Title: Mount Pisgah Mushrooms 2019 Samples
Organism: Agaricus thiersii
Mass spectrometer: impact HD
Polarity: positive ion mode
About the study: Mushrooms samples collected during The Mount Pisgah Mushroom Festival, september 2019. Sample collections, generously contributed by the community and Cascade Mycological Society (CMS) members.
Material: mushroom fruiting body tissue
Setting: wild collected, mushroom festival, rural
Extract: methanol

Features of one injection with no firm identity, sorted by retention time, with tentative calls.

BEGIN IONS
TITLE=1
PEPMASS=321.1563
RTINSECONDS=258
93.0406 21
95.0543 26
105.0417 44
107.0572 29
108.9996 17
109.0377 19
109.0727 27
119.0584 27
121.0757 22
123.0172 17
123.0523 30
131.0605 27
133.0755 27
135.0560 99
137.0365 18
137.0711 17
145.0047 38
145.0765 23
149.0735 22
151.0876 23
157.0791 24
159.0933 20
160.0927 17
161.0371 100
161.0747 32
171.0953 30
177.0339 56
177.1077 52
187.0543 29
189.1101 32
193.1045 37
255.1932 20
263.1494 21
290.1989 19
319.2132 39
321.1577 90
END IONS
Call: Small ions: 137.0711 C7H9N2O+, 133.0755 C8H9N2+, 131.0605 C8H7N2+, 121.0757 C7H9N2+.

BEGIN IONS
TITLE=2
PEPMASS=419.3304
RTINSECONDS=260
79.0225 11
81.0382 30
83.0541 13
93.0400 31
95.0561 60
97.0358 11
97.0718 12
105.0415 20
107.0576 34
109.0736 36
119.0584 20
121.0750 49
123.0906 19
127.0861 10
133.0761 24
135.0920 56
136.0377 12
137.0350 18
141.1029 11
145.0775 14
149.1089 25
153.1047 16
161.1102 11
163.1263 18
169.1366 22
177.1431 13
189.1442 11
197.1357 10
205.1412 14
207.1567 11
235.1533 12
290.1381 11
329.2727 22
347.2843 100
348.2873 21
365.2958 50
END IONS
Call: Small ions: 141.1029 C7H13N2O+, 135.0920 C8H11N2+, 133.0761 C8H9N2+.

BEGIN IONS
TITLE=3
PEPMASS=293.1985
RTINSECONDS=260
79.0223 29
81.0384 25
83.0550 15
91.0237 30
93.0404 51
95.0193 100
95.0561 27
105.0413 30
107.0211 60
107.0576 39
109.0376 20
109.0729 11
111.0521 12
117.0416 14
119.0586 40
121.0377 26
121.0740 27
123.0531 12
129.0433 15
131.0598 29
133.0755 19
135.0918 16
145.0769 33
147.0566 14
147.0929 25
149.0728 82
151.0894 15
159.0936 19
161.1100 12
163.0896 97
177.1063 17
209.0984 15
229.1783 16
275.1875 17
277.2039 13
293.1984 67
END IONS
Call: Losses from the precursor: H2O to 275.1875. Small ions: 135.0918 C8H11N2+, 133.0755 C8H9N2+, 131.0598 C8H7N2+.

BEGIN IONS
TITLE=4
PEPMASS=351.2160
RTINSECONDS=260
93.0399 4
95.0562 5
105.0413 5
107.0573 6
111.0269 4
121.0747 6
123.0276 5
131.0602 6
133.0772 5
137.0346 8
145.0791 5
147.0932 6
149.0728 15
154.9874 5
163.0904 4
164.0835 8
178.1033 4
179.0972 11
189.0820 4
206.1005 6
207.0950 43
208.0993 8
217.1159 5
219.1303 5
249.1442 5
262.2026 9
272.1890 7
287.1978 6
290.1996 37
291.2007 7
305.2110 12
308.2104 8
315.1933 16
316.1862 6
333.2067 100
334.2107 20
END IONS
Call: Losses from the precursor: 2 H2O to 315.1933, CH2O2 to 305.2110. Small ions: 131.0602 C8H7N2+.

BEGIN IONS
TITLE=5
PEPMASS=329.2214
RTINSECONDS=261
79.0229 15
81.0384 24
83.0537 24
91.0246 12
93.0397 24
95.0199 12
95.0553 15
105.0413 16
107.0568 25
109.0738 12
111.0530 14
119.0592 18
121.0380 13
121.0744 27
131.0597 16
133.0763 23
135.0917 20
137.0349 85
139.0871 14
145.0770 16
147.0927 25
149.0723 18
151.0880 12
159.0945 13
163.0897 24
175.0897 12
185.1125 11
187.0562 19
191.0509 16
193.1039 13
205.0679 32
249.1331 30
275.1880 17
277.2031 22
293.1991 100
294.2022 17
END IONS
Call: Losses from the precursor: 2 H2O to 293.1991, 3 H2O to 275.1880. Small ions: 139.0871 C7H11N2O+, 135.0917 C8H11N2+, 133.0763 C8H9N2+, 131.0597 C8H7N2+.

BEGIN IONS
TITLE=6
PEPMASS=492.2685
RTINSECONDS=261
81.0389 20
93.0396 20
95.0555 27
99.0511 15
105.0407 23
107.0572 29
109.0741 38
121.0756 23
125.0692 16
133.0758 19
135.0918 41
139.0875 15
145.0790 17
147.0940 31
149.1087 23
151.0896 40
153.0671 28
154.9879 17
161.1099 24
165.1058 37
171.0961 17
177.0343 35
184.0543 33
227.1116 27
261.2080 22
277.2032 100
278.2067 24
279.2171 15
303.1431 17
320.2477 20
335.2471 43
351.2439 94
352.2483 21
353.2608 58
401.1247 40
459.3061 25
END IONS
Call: Small ions: 139.0875 C7H11N2O+, 135.0918 C8H11N2+, 133.0758 C8H9N2+, 121.0756 C7H9N2+.

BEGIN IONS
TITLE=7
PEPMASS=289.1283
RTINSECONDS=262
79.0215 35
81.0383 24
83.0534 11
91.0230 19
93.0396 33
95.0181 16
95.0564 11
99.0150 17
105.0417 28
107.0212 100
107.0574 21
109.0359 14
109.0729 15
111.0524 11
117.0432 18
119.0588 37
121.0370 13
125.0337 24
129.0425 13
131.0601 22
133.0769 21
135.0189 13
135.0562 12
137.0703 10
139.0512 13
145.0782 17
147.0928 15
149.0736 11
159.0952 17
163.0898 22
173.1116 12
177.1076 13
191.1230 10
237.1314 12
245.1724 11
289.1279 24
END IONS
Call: Small ions: 131.0601 C8H7N2+, 125.0337 C5H5N2O2+.

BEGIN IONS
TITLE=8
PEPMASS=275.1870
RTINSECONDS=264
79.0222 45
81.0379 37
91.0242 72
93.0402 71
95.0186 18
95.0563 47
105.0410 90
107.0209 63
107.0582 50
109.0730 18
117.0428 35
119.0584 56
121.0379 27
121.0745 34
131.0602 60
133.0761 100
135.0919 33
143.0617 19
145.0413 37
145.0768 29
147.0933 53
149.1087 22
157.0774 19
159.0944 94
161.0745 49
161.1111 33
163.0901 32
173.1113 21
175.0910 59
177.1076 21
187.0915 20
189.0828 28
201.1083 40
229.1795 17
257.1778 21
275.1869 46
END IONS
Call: Small ions: 135.0919 C8H11N2+, 133.0761 C8H9N2+, 131.0602 C8H7N2+.
